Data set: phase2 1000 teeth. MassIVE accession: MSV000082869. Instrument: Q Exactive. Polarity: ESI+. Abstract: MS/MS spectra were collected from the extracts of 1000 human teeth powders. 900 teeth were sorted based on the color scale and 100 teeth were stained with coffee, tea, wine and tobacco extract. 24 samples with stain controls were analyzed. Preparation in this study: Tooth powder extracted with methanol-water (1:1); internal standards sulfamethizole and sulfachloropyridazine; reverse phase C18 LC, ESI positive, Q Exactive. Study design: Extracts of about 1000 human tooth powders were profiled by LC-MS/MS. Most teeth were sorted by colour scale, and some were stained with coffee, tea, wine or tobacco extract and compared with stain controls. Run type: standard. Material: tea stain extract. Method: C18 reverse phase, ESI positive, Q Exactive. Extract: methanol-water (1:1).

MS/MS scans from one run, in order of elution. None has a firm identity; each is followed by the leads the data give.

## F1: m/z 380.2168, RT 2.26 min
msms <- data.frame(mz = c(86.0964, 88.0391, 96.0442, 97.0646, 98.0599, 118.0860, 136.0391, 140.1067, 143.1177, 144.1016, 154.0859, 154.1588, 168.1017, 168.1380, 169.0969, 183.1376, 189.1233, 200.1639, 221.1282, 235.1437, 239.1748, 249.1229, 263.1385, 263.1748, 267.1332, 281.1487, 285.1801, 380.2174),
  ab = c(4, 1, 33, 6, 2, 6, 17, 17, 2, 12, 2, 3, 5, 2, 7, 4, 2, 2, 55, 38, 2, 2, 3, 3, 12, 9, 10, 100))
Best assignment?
Best ion formula, uncertain: C19H30N3O5+. This scan alone may not settle the call.
Annotated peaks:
  86.0964: C5H12N+
  96.0442: C5H6NO+
  97.0646: C6H9O+
  98.0599: C5H8NO+
  118.0860: C5H12NO2+
  136.0391: C7H6NO2+
  140.1067: C8H14NO+
  144.1016: C7H14NO2+
  154.0859: C8H12NO2+
  154.1588: C10H20N+
  168.1017: C9H14NO2+
  169.0969: C8H13N2O2+
  183.1376: C11H19O2+
  221.1282: C12H17N2O2+
  235.1437: C13H19N2O2+
  263.1385: C14H19N2O3+
  263.1748: C15H23N2O2+
  267.1332: C13H19N2O4+
  281.1487: C14H21N2O4+ (loss of C5H9NO)
  285.1801: C14H25N2O4+ (loss of C5H5NO)
  380.2174: C19H30N3O5+ (precursor)

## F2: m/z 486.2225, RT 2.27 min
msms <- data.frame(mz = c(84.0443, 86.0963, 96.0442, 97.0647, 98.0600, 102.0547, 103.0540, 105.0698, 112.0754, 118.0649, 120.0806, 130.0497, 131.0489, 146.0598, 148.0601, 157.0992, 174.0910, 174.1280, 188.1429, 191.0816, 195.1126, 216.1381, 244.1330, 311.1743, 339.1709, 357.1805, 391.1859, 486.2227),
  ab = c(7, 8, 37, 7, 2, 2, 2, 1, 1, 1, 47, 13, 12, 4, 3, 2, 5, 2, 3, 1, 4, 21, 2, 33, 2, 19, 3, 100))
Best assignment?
Losses from the precursor: C5H7NO3 to 357.1805. By mass alone: 148.0601 C5H10NO4+, 130.0497 C5H8NO3+, 120.0806 C8H10N+, 103.0540 C8H7+, 97.0647 C6H9O+, 96.0442 C5H6NO+, 86.0963 C5H12N+, 84.0443 C4H6NO+. Tentative formulas, best first: C25H32N3O7+ (score 0.48, explains 98%). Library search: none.

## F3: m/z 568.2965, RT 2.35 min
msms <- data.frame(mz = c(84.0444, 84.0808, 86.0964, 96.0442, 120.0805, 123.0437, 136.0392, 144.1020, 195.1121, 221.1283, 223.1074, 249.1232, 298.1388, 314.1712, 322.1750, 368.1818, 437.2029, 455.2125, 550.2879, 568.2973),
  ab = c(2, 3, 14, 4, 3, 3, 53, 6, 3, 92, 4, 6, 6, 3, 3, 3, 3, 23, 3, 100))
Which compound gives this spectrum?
By mass alone: 144.1020 C7H14NO2+, 86.0964 C5H12N+. No formula scored well. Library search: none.

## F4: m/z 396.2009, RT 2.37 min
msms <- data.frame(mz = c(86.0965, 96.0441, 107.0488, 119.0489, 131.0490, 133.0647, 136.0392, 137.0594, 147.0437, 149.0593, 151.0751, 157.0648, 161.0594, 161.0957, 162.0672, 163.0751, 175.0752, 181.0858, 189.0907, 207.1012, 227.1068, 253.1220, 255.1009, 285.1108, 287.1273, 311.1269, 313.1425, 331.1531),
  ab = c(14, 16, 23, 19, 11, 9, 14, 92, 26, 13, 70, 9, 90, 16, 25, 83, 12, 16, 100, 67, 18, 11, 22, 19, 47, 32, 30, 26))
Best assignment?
Likely 4,7,9,9'-Tetrahydroxy-3,3'-dimethoxy-8-O-4'-neolignan, COc1cc(C(O)C(CO)Oc2ccc(CCCO)cc2OC)ccc1O (C20H26O7, [M+NH4]+).
Annotated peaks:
  107.0488: C7H7O+ hydroxybenzyl
  119.0489: C8H7O+
  131.0490: C9H7O+
  133.0647: C9H9O+
  137.0594: C8H9O2+
  147.0437: C9H7O2+
  149.0593: C9H9O2+
  151.0751: C9H11O2+
  157.0648: C11H9O+
  161.0594: C10H9O2+
  161.0957: C11H13O+
  162.0672: C10H10O2+•
  163.0751: C10H11O2+
  175.0752: C11H11O2+
  181.0858: C10H13O3+
  189.0907: C12H13O2+
  207.1012: C12H15O3+
  253.1220: C17H17O2+
  285.1108: C17H17O4+
  287.1273: C17H19O4+
  311.1269: C19H19O4+ (loss of CH11NO3)
  313.1425: C19H21O4+ (loss of CH9NO3)
  331.1531: C19H23O5+ (loss of CH7NO2)
Possible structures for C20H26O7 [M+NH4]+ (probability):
  4,7,9,9'-Tetrahydroxy-3,3'-dimethoxy-8-O-4'-neolignan, COc1cc(C(O)C(CO)Oc2ccc(CCCO)cc2OC)ccc1O, p=0.72
  none of these, p=0.28

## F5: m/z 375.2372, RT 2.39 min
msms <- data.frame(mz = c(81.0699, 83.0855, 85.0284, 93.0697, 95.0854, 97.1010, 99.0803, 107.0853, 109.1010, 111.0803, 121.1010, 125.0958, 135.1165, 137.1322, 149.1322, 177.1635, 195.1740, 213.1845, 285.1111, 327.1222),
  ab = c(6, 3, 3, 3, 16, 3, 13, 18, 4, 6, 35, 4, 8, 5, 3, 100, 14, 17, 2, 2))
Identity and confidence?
[M+H]+ of C19H34O7; a weak lead is Tsangane L 3-glucoside, CC1=C(CCC(C)O)C(C)(C)CC(OC2OC(CO)C(O)C(O)C2O)C1 or something close to it. Class: Prenol lipids.
Annotated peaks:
  81.0699: C6H9+
  95.0854: C7H11+
  99.0803: C6H11O+
  107.0853: C8H11+
  109.1010: C8H13+
  111.0803: C7H11O+
  121.1010: C9H13+
  125.0958: C8H13O+
  135.1165: C10H15+
  137.1322: C10H17+
  177.1635: C13H21+
  195.1740: C13H23O+
  213.1845: C13H25O2+
Possible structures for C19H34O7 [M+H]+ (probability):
  Tsangane L 3-glucoside, CC1=C(CCC(C)O)C(C)(C)CC(OC2OC(CO)C(O)C(O)C2O)C1, p=0.33
  CC1=C(CCC(C)OC2OC(CO)C(O)C(O)C2O)C(C)(C)CC(O)C1, p=0.12
  none of these, p=0.55

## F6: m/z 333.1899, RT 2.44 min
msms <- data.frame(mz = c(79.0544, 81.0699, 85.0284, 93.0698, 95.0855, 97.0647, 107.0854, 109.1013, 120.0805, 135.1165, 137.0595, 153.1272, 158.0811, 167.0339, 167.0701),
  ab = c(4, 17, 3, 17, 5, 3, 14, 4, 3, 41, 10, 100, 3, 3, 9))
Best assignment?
Likely formula C16H28O7 ([M+H]+, ion C16H29O7+).
Annotated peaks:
  81.0699: C6H9+
  93.0698: C7H9+
  95.0855: C7H11+
  107.0854: C8H11+
  135.1165: C10H15+
  137.0595: C8H9O2+
  153.1272: C10H17O+
  167.0701: C9H11O3+

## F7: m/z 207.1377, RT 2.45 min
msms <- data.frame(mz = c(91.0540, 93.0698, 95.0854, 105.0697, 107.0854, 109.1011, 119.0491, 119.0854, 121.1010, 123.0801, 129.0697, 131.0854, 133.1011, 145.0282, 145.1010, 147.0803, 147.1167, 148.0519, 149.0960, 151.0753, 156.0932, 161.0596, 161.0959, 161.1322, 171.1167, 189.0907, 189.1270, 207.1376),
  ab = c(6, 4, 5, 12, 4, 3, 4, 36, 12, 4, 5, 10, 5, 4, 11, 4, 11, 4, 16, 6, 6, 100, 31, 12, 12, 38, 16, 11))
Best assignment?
Composition C13H19O2+; not identified further.
Annotated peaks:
  91.0540: C7H7+
  93.0698: C7H9+
  95.0854: C7H11+
  105.0697: C8H9+
  107.0854: C8H11+
  119.0854: C9H11+ (loss of C4H8O2)
  121.1010: C9H13+ (loss of C4H6O2)
  123.0801: C8H11O+ (loss of C5H8O)
  129.0697: C10H9+ (loss of C3H10O2)
  131.0854: C10H11+ (loss of C3H8O2)
  133.1011: C10H13+ (loss of C3H6O2)
  145.1010: C11H13+ (loss of C2H6O2)
  147.1167: C11H15+ (loss of C2H4O2)
  149.0960: C10H13O+ (loss of C3H6O)
  151.0753: C9H11O2+ (loss of C4H8)
  161.0959: C11H13O+ (loss of C2H6O)
  161.1322: C12H17+ (loss of CH2O2)
  171.1167: C13H15+ (loss of 2 H2O)
  189.1270: C13H17O+ (loss of H2O)
  207.1376: C13H19O2+ (precursor)

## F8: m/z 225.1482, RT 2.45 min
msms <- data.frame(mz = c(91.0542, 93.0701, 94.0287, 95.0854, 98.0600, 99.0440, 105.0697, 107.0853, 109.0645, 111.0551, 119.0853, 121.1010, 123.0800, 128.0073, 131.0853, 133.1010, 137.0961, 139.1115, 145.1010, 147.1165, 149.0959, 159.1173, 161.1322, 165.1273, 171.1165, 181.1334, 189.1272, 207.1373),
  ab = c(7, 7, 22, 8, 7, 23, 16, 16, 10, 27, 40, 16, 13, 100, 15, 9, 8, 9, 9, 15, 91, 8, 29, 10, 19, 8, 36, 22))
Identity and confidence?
Likely formula C13H20O3 ([M+H]+, ion C13H21O3+).
Annotated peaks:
  91.0542: C7H7+
  93.0701: C7H9+
  95.0854: C7H11+
  99.0440: C5H7O2+
  105.0697: C8H9+
  107.0853: C8H11+
  109.0645: C7H9O+
  119.0853: C9H11+
  121.1010: C9H13+
  123.0800: C8H11O+
  131.0853: C10H11+ (loss of C3H10O3)
  133.1010: C10H13+ (loss of C3H8O3)
  137.0961: C9H13O+ (loss of C4H8O2)
  139.1115: C9H15O+ (loss of C4H6O2)
  145.1010: C11H13+ (loss of C2H8O3)
  147.1165: C11H15+ (loss of C2H6O3)
  149.0959: C10H13O+ (loss of C3H8O2)
  159.1173: C12H15+ (loss of CH6O3)
  161.1322: C12H17+ (loss of CH2O2 + H2O)
  165.1273: C11H17O+ (loss of C2H4O2)
  171.1165: C13H15+ (loss of 3 H2O)
  189.1272: C13H17O+ (loss of 2 H2O)
  207.1373: C13H19O2+ (loss of H2O)

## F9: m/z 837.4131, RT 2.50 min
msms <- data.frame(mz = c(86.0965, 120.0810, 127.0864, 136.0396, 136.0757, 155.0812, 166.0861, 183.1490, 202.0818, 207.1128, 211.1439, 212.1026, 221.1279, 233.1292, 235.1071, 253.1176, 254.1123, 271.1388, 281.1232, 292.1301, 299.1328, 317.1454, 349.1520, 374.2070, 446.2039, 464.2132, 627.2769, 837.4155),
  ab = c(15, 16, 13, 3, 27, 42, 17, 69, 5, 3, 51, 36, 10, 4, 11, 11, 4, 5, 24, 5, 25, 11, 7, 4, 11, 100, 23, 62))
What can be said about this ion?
By mass alone: 155.0812 C7H11N2O2+, 136.0757 C8H10NO+, 127.0864 C6H11N2O+, 120.0810 C8H10N+, 86.0965 C5H12N+. No formula scored well. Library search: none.

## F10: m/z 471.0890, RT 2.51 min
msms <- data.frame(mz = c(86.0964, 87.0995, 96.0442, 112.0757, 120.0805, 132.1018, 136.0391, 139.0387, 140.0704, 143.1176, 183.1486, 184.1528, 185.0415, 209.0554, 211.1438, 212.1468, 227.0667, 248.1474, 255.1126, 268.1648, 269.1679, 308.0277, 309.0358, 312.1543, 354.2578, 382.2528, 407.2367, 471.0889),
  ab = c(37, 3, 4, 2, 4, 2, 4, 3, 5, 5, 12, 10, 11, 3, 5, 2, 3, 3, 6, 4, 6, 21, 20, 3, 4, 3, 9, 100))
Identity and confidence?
Losses from the precursor: C6H10O5 to 309.0358. By mass alone: 143.1176 C7H15N2O+, 140.0704 C7H10NO2+, 139.0387 C7H7O3+, 132.1018 C6H14NO2+, 120.0805 C8H10N+, 112.0757 C6H10NO+, 96.0442 C5H6NO+, 86.0964 C5H12N+. No formula scored well. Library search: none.

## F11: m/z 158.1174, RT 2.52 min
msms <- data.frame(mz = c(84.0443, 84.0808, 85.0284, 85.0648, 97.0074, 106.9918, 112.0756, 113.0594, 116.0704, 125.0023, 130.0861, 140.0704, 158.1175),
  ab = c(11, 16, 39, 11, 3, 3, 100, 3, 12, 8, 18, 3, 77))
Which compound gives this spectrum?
Likely formula C8H15NO2 ([M+H]+, ion C8H16NO2+).
Annotated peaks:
  84.0443: C4H6NO+ (loss of C4H10O)
  84.0808: C5H10N+ (loss of C3H6O2)
  85.0284: C4H5O2+ (loss of C4H11N)
  85.0648: C5H9O+ (loss of C3H7NO)
  112.0756: C6H10NO+ (loss of C2H6O)
  116.0704: C5H10NO2+ (loss of C3H6)
  130.0861: C6H12NO2+ (loss of C2H4)
  158.1175: C8H16NO2+ (precursor)

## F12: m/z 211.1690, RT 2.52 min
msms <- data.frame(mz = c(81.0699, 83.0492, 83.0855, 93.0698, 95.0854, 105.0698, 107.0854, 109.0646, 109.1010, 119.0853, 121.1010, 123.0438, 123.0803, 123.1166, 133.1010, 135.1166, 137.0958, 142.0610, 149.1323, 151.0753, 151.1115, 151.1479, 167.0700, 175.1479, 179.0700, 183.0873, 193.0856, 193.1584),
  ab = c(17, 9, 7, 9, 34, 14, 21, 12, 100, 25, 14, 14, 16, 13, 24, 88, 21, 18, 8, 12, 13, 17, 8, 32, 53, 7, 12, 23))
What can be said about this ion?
Likely formula C13H22O2 ([M+H]+, ion C13H23O2+).
Annotated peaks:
  81.0699: C6H9+
  83.0492: C5H7O+
  83.0855: C6H11+
  93.0698: C7H9+
  95.0854: C7H11+
  105.0698: C8H9+
  107.0854: C8H11+
  109.0646: C7H9O+
  109.1010: C8H13+
  121.1010: C9H13+ (loss of C4H10O2)
  123.0803: C8H11O+ (loss of C5H12O)
  123.1166: C9H15+ (loss of C4H8O2)
  133.1010: C10H13+ (loss of C3H10O2)
  135.1166: C10H15+ (loss of C3H8O2)
  137.0958: C9H13O+ (loss of C4H10O)
  149.1323: C11H17+ (loss of C2H6O2)
  151.1115: C10H15O+ (loss of C3H8O)
  151.1479: C11H19+ (loss of C2H4O2)
  175.1479: C13H19+ (loss of 2 H2O)
  193.1584: C13H21O+ (loss of H2O)

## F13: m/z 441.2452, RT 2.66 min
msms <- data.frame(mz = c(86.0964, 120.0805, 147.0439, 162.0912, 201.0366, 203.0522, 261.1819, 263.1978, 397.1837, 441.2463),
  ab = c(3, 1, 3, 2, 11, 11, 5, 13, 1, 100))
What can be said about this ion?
Losses from the precursor: C6H12O6 to 261.1819. By mass alone: 120.0805 C8H10N+, 86.0964 C5H12N+. No formula scored well. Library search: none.

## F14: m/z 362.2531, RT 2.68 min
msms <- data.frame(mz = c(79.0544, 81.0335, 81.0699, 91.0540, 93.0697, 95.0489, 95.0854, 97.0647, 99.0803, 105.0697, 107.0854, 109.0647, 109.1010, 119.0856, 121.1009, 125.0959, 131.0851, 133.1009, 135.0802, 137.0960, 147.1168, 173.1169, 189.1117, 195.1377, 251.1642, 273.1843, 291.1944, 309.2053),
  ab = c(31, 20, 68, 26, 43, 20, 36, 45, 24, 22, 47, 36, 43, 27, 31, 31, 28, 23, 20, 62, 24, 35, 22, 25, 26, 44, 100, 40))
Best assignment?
[M+NH4]+ of C18H32O6; a weak lead is delta14-9-PhytoF, CCC(O)C=CC(O)C1CC(O)C(CCCCCCCC(=O)O)O1 or something close to it. Class: Fatty Acyls.
Annotated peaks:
  79.0544: C6H7+
  81.0335: C5H5O+
  81.0699: C6H9+
  91.0540: C7H7+
  93.0697: C7H9+
  95.0489: C6H7O+
  95.0854: C7H11+
  97.0647: C6H9O+
  99.0803: C6H11O+
  105.0697: C8H9+
  107.0854: C8H11+
  109.0647: C7H9O+
  109.1010: C8H13+
  119.0856: C9H11+
  121.1009: C9H13+
  125.0959: C8H13O+
  131.0851: C10H11+
  133.1009: C10H13+
  135.0802: C9H11O+
  137.0960: C9H13O+
  147.1168: C11H15+
  173.1169: C9H17O3+
  189.1117: C9H17O4+
  195.1377: C12H19O2+
  251.1642: C15H23O3+
  273.1843: C18H25O2+ (loss of H11NO4)
  291.1944: C18H27O3+ (loss of H9NO3)
  309.2053: C18H29O4+ (loss of 2 H2O + NH3)
Possible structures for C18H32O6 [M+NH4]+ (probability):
  delta14-9-PhytoF, CCC(O)C=CC(O)C1CC(O)C(CCCCCCCC(=O)O)O1, p=0.07
  delta14-10-PhytoF, CCC(O)C=CC1OC(C(O)CCCCCCCC(=O)O)CC1O, p=0.05
  FA 18:2+4O, CCC(O)C1CC(O)C(C=CC(O)CCCCCCCC(=O)O)O1, p=0.04
  delta10-13-PhytoF, CCC1OC(C(O)C=CC(O)CCCCCCCC(=O)O)CC1O, p=0.03
  none of these, p=0.81

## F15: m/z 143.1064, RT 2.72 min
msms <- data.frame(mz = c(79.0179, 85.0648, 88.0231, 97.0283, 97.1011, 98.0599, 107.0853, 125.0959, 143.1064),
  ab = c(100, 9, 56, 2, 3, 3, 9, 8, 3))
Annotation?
Likely formula C8H14O2 ([M+H]+, ion C8H15O2+). Much of the strong signal is not assigned to this ion.

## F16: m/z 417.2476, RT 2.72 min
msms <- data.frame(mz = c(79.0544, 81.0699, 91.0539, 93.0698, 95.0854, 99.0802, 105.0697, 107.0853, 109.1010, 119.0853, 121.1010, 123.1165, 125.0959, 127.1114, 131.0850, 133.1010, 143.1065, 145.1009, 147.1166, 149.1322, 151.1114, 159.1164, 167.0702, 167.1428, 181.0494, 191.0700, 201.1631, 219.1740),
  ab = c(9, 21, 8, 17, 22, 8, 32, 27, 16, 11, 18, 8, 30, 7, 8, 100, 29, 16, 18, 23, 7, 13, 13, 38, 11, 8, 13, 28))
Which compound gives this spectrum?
Likely formula C21H36O8 ([M+H]+, ion C21H37O8+).
Annotated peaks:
  79.0544: C6H7+
  81.0699: C6H9+
  91.0539: C7H7+
  93.0698: C7H9+
  95.0854: C7H11+
  99.0802: C6H11O+
  105.0697: C8H9+
  107.0853: C8H11+
  109.1010: C8H13+
  119.0853: C9H11+
  121.1010: C9H13+
  123.1165: C9H15+
  125.0959: C8H13O+
  127.1114: C8H15O+
  131.0850: C10H11+
  133.1010: C10H13+
  143.1065: C8H15O2+
  145.1009: C11H13+
  147.1166: C11H15+
  149.1322: C11H17+
  151.1114: C10H15O+
  159.1164: C12H15+
  167.0702: C9H11O3+
  167.1428: C11H19O+
  181.0494: C9H9O4+
  191.0700: C11H11O3+
  201.1631: C15H21+
  219.1740: C15H23O+

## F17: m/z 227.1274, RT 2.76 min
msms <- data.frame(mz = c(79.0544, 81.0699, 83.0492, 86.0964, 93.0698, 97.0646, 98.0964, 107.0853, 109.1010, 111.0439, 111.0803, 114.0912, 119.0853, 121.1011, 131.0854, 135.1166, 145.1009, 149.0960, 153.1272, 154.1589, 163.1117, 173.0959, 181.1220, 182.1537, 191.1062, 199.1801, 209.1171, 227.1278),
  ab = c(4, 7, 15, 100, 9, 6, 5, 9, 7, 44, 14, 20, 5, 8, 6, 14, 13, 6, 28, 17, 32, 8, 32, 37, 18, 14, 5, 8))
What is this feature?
Losses from the precursor: 2 H2O to 191.1062, CH2O2 to 181.1220, CH2O2 + H2O to 163.1117, C2H2O3 to 153.1272. By mass alone: 163.1117 C11H15O+, 153.1272 C10H17O+, 149.0960 C10H13O+, 135.1166 C10H15+, 121.1011 C9H13+, 119.0853 C9H11+, 111.0803 C7H11O+, 111.0439 C6H7O2+, 109.1010 C8H13+, 107.0853 C8H11+, 97.0646 C6H9O+, 93.0698 C7H9+, 86.0964 C5H12N+, 83.0492 C5H7O+, 81.0699 C6H9+. No formula scored well. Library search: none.

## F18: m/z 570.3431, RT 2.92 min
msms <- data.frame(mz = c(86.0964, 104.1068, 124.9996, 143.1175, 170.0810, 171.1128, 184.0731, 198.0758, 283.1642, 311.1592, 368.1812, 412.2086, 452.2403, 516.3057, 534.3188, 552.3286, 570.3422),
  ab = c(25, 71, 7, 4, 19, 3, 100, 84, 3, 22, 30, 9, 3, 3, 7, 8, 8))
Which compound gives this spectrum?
By mass alone: 170.0810 C8H12NO3+, 104.1068 C5H14NO+, 86.0964 C5H12N+. No formula scored well. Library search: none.

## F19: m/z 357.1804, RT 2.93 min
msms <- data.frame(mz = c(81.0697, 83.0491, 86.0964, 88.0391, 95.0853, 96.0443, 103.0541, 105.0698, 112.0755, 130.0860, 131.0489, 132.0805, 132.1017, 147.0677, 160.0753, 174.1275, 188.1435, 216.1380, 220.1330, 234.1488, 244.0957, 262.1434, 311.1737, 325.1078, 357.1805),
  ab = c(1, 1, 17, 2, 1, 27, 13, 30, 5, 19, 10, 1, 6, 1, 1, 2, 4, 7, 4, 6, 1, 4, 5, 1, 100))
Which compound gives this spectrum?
Likely formula C20H24N2O4 ([M+H]+, ion C20H25N2O4+). Class: Carboxylic acids and derivatives. This scan alone may not settle the call.
Annotated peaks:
  86.0964: C5H12N+
  88.0391: C3H6NO2+
  96.0443: C5H6NO+
  103.0541: C8H7+
  105.0698: C8H9+
  112.0755: C6H10NO+
  130.0860: C6H12NO2+
  131.0489: C9H7O+
  132.0805: C9H10N+
  132.1017: C6H14NO2+
  174.1275: C12H16N+
  188.1435: C13H18N+
  216.1380: C14H18NO+
  220.1330: C13H18NO2+
  234.1488: C14H20NO2+
  262.1434: C15H20NO3+ (loss of C5H5NO)
  311.1737: C19H23N2O2+ (loss of CH2O2)
  357.1805: C20H25N2O4+ (precursor)
